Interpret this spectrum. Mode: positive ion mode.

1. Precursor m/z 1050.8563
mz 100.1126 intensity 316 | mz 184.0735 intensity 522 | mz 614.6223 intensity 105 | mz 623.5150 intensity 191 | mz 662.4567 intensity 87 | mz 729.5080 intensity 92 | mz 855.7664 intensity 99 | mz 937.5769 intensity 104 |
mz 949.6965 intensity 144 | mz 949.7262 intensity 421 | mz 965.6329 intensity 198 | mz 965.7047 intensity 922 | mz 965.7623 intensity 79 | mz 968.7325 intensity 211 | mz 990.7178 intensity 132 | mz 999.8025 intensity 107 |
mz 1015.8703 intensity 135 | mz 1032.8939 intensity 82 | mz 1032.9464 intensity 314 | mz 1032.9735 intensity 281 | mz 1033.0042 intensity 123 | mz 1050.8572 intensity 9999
By mass alone: 100.1126 C6H14N+. No formula scored well. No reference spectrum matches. Elutes at 596 s.

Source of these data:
Organism: Rattus norvegicus
Method: RP LC-QTOF
Material: plasma
Dataset: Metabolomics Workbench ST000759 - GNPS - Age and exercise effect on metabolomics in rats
